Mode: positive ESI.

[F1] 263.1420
86.0964: 100 = C5H12N+
104.0529: 5 = C4H10NS+
111.0551: 7 = C5H7N2O+
150.0583: 17 = C5H12NO2S+
158.0811: 7 = C7H12NO3+
205.8107: 4
212.9379: 5
214.8412: 5
220.0440: 4
263.1395: 13 = precursor
Result: [M+H]+ of C11H22N2O3S; a weak lead is Leu-met, CSCCC(NC(=O)C(N)CC(C)C)C(=O)O or something close to it. Class: Carboxylic acids and derivatives. Observed at 73 s.
Chance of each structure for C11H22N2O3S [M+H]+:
  Leu-met, CSCCC(NC(=O)C(N)CC(C)C)C(=O)O: 0.18
  H-Ile-Met-OH, CCC(C)C(N)C(=O)NC(CCSC)C(=O)O: 0.03
  other: 0.79

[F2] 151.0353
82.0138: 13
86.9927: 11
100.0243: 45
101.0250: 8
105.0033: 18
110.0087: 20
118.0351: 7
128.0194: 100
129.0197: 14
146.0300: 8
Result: Reads as magnesium adduct ion (MgC5H7N2O2+). Observed at 55 s.

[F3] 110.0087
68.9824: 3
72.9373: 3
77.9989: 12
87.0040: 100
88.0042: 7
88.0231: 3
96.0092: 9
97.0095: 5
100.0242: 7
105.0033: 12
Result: Reads as magnesium adduct ion (MgC3H4NO2+). Observed at 77 s.

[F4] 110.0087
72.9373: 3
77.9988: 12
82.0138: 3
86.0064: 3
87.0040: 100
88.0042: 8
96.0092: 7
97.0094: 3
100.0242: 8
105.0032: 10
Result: Reads as magnesium adduct ion (MgC3H4NO2+). Observed at 87 s.

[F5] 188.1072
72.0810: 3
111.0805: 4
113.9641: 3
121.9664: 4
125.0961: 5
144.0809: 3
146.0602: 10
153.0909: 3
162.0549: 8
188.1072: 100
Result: Best ion formula, uncertain: C12H14NO+. The call may need more than this one scan. Observed at 93 s.

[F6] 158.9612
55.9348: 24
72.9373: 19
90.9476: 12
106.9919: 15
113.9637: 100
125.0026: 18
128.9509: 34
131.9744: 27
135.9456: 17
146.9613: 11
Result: Reads as inorganic or metal-containing ion. Observed at 56 s.

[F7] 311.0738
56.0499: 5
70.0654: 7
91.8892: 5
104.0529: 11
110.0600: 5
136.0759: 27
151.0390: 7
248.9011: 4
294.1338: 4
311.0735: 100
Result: Fragments with one fitting formula: 136.0759 C8H10NO+, 110.0600 C6H8NO+, 70.0654 C4H8N+, 56.0499 C3H6N+. Often a marker: 136.0759 (tyrosine immonium), 70.0654 (proline immonium); isomers are possible. Observed at 55 s.

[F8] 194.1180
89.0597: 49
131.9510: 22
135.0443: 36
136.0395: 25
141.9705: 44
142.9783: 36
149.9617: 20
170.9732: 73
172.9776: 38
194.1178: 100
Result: Best ion formula, uncertain: C11H16NO2+. This scan alone may not settle the call. Observed at 72 s.

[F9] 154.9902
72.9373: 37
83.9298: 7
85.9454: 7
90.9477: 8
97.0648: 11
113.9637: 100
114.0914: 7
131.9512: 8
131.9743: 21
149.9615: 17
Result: Reads as inorganic or metal-containing ion. Observed at 73 s.

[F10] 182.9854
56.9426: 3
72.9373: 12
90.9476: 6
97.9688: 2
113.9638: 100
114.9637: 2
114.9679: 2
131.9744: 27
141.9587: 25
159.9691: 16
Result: Reads as inorganic or metal-containing ion. Observed at 54 s.

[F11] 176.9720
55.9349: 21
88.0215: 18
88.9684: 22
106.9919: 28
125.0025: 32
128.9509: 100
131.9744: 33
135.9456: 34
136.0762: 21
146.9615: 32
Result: Reads as inorganic or metal-containing ion. Observed at 73 s.

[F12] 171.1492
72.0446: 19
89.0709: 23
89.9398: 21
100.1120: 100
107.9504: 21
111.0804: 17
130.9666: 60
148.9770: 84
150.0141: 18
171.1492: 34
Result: Best ion formula, uncertain: C9H19N2O+. Some main peaks are unassigned, so the spectrum may be mixed. Observed at 72 s.

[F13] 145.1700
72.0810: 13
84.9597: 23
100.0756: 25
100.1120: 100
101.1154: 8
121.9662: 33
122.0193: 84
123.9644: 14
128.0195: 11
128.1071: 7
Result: Ion C8H21N2+, likely [M+H]+ of C8H20N2; structure open. Some main peaks are unassigned, so the spectrum may be mixed. Observed at 74 s.

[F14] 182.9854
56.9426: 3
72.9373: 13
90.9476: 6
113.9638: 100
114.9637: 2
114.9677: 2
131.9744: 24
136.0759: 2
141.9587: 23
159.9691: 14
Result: Reads as inorganic or metal-containing ion. Observed at 75 s.

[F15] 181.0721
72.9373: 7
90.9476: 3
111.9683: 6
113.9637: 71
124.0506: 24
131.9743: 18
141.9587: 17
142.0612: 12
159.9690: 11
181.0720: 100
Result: The ion is C7H9N4O2+. Observed at 59 s.

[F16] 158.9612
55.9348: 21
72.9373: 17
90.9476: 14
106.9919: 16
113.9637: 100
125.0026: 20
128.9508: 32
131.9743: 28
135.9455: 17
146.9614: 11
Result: Reads as inorganic or metal-containing ion. Observed at 81 s.

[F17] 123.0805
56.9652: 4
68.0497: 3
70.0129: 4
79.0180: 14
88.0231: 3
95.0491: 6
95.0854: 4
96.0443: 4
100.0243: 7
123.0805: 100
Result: Ion C8H11O+, likely [M+H]+ of C8H10O; structure open. Observed at 68 s.

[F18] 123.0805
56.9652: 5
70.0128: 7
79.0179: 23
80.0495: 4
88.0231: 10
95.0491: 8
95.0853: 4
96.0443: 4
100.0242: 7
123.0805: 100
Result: Ion C8H11O+, likely [M+H]+ of C8H10O; structure open. Observed at 58 s.

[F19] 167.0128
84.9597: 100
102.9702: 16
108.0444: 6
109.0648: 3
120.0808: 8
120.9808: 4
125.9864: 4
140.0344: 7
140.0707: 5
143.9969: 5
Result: Reads as calcium adduct ion (CaC5H7N2O2+). Observed at 44 s.

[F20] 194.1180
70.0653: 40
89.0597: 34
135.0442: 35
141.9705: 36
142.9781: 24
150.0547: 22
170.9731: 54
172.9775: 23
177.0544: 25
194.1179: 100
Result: Best ion formula, uncertain: C11H16NO2+. This scan alone may not settle the call. Observed at 54 s.

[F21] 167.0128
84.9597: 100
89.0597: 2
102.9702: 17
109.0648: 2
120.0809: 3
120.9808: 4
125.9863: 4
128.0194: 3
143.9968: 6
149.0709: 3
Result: Reads as inorganic or metal-containing ion. Observed at 90 s.

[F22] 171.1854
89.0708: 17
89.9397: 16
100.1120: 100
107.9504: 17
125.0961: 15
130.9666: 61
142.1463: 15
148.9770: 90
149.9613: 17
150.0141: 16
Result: The ion is C10H23N2+. This scan alone may not settle the call. Some main peaks are unassigned, so the spectrum may be mixed. Observed at 88 s.

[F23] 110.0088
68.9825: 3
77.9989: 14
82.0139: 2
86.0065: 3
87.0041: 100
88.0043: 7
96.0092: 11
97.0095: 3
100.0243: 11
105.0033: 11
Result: Reads as magnesium adduct ion (MgC3H4NO2+). Observed at 53 s.

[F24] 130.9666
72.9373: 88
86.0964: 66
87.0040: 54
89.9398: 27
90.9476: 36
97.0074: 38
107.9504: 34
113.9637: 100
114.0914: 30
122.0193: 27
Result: Reads as iron adduct ion (FeC2H5NO2+). Observed at 60 s.

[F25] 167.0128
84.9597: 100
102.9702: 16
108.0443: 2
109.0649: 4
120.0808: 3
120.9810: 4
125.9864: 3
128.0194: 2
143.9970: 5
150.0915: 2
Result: Reads as inorganic or metal-containing ion. Observed at 70 s.

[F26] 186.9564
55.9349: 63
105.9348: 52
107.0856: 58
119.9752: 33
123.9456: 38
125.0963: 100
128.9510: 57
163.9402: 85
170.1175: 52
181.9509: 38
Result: Reads as inorganic or metal-containing ion. Observed at 82 s.

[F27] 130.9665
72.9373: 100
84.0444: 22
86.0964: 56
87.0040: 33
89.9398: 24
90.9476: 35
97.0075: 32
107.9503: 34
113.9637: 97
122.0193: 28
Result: Reads as iron adduct ion (FeC2H5NO2+). Observed at 82 s.

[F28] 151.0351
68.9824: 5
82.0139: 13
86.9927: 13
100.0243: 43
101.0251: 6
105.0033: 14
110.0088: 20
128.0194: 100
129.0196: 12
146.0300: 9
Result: Reads as magnesium adduct ion (MgC5H7N2O2+). Observed at 65 s.

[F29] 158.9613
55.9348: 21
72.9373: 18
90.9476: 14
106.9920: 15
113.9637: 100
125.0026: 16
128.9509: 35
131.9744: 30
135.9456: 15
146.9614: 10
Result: Reads as inorganic or metal-containing ion. Observed at 44 s.

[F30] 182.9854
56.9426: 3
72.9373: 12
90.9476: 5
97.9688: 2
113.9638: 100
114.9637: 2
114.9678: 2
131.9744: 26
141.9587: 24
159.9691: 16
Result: Reads as inorganic or metal-containing ion. Observed at 44 s.

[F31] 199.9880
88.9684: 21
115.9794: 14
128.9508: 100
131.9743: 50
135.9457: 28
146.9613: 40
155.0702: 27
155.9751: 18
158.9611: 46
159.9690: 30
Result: Reads as inorganic or metal-containing ion. Observed at 66 s.

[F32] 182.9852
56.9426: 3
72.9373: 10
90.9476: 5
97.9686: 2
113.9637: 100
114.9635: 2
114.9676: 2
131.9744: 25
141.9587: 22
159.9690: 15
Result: Reads as inorganic or metal-containing ion. Observed at 65 s.

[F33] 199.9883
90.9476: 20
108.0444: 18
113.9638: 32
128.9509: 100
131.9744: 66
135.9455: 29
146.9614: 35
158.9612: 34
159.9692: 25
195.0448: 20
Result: Reads as inorganic or metal-containing ion. Observed at 76 s.

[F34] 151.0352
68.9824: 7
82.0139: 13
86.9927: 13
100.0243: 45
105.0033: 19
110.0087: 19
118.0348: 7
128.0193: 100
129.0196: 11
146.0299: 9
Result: Reads as magnesium adduct ion (MgC5H7N2O2+). Observed at 86 s.

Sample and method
Sample origin: Homo sapiens
Acquired on: Q Exactive
Clinical group: schizophrenia
Material: stool
Method: positive mode, Q Exactive
Project: Schizophrenia and aging study
Keywords: Metabolomics, Stool, LC/MS
